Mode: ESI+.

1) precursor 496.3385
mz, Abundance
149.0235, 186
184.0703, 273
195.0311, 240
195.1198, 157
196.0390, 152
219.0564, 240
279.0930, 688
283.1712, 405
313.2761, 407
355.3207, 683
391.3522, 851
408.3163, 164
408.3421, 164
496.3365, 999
Ion formula probably C24H51NO7P+. Observed at 165 s.

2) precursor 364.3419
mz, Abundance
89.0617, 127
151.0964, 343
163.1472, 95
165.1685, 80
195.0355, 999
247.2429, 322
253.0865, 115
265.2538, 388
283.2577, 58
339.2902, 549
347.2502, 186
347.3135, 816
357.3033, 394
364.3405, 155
Ion C20H46NO4+, likely [M+NH4]+ of C20H42O4; structure open. Much of the strong signal is not assigned to this ion. Observed at 167 s.

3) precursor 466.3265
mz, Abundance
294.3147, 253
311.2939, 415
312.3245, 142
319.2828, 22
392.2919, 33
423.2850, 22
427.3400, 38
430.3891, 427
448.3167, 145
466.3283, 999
Ion formula C23H49NO6P+; adduct and structure open. Estimated probability 0.91. Observed at 168 s.

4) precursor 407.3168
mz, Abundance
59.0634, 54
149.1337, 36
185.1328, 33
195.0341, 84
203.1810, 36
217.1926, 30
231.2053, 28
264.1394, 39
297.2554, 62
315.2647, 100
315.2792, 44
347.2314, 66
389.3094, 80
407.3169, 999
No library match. No formula scored well. Observed at 170 s.

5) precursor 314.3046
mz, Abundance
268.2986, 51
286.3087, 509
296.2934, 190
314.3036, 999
Ion C19H40NO2+, likely [M+H]+ of C19H39NO2; structure open. Estimated probability 0.82. Observed at 172 s.

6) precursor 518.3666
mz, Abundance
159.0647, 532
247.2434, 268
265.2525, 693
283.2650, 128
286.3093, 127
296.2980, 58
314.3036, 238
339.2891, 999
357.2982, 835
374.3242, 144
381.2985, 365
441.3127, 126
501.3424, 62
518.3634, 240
Ion formula probably C27H52NO8+. Estimated probability 0.86. Observed at 173 s.

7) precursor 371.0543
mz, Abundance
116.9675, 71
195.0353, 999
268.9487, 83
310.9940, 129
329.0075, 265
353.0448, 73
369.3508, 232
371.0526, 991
Likely metal adduct ion. This scan alone may not settle the call. Estimated probability 0.70. Observed at 176 s.

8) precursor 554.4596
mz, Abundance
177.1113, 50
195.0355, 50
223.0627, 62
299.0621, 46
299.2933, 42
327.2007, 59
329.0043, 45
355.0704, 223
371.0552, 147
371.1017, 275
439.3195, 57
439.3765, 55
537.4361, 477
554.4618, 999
Ion C29H64NO8+, likely [M+NH4]+ of C29H60O8; structure open. Observed at 177 s.

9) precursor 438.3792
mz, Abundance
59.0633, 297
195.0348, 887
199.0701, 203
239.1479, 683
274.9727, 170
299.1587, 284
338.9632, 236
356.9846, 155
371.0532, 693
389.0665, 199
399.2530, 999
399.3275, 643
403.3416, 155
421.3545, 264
Ion formula probably C23H52NO6+. The call may need more than this one scan. Much of the strong signal is not assigned to this ion. Observed at 182 s.

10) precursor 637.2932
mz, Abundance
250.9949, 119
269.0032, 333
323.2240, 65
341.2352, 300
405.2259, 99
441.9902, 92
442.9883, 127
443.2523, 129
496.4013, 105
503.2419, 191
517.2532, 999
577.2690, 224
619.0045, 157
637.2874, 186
Ion formula C34H46NaO10+; adduct and structure open. This scan alone may not settle the call. Observed at 195 s.

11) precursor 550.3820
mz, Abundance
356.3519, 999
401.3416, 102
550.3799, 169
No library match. Formula candidates: C30H52N3O6+ (87% of fragment height). Observed at 205 s.

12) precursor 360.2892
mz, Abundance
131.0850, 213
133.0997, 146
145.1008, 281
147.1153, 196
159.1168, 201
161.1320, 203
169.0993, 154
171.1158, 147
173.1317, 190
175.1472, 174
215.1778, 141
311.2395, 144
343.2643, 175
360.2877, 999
Ion formula probably C23H38NO2+. This scan alone may not settle the call. Estimated probability 0.75. Observed at 226 s.

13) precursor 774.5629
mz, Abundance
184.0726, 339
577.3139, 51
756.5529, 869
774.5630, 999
Likely the lipid PC 34:2;O (C42H80NO9P, [M+H]+). Estimated probability 0.75. Observed at 261 s.

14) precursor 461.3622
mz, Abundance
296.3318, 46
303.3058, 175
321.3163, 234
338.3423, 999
Ion formula probably C29H49O4+. This scan alone may not settle the call. Observed at 267 s.

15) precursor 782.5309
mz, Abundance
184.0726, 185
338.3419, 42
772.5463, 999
Ion formula probably C43H77NO9P+. Much of the strong signal is not assigned to this ion. Observed at 268 s.

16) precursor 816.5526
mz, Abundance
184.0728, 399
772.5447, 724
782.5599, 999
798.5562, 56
Ion formula probably C47H79NO8P+. Observed at 268 s.

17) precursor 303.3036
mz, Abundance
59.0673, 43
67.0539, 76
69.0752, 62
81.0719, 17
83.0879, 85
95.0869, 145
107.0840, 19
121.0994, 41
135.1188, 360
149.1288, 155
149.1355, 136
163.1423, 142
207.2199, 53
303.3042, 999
Ion formula C22H39+; adduct and structure open. This scan alone may not settle the call. Observed at 269 s.

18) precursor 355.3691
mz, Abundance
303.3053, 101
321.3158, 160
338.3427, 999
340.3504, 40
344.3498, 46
Ion formula probably C22H47N2O+. This ion alone may not settle the call. Estimated probability 0.56. Observed at 269 s.

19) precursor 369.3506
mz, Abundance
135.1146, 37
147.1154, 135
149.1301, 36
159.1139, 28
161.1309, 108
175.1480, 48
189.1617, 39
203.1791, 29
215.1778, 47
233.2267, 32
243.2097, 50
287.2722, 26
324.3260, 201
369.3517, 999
Ion formula C27H45+; adduct and structure open. This scan alone may not settle the call. Observed at 275 s.

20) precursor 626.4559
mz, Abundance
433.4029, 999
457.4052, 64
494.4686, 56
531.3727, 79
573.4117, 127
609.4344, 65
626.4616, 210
Ion C35H64NO8+, likely [M+NH4]+ of C35H60O8; structure open. Estimated probability 0.82. Observed at 278 s.
Candidates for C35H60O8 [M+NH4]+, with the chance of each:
- CCCCCCCCCCCCCCCCCCCCCCCc1cc(O)cc(OC2OC(C(=O)O)C(O)C(O)C2O)c1 (in silico): 14%
- CCCCCCCCCCCCCCCCCCCCCc1cc(OC)c(C)c(OC2OC(C(=O)O)C(O)C(O)C2O)c1 (in silico): 3%
- other: 83%

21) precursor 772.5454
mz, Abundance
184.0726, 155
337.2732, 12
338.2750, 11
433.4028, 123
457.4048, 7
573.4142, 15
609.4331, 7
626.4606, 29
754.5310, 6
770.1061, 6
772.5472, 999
Likely the lipid PC 34:3;O (C42H78NO9P, [M+H]+). Estimated probability 0.72. Observed at 279 s.

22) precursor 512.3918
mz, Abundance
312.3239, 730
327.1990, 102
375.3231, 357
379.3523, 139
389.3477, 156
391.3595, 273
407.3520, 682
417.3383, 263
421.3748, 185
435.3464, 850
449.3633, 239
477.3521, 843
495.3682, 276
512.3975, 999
Ion formula probably C29H54NO6+. Observed at 292 s.

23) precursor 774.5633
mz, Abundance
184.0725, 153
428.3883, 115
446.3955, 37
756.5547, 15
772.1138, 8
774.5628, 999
Tentatively the lipid PC 34:2;O (C42H80NO9P, [M+H]+). Estimated probability 0.60. Observed at 299 s.

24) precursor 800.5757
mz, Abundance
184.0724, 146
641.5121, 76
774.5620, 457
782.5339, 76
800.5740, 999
Ion formula probably C44H83NO9P+. This scan alone may not settle the call. Estimated probability 0.65. Observed at 300 s.

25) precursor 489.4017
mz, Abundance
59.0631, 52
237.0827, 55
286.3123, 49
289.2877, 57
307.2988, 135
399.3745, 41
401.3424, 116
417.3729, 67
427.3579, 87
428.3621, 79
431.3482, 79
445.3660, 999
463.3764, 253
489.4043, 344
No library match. Formula candidates: C30H53N2O3+ (56% of fragment height). Observed at 301 s.

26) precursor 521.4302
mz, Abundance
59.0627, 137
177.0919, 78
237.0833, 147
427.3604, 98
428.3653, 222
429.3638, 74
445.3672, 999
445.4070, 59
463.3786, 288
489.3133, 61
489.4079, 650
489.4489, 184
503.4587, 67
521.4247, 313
Ion formula probably C31H57N2O4+. This ion alone may not settle the call. Estimated probability 0.79. Observed at 302 s.

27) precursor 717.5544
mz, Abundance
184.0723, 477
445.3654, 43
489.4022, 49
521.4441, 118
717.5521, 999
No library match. Formula candidates: C39H78N2O7P+ (88% of fragment height). Observed at 302 s.

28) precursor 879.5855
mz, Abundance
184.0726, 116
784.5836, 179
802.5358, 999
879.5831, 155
Ion formula probably C48H84N2O10P+. This ion alone may not settle the call. Estimated probability 0.54. Observed at 305 s.

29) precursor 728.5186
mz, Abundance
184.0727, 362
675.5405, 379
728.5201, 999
Ion formula probably C40H75NO8P+. Observed at 309 s.

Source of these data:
Source: Rattus norvegicus
Study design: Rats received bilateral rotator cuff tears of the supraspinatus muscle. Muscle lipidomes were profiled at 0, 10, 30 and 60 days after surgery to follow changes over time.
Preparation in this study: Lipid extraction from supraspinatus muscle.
This injection: material: supraspinatus muscle; time: 60 days after surgery; health: rotator cuff tear; setting: right shoulder
Data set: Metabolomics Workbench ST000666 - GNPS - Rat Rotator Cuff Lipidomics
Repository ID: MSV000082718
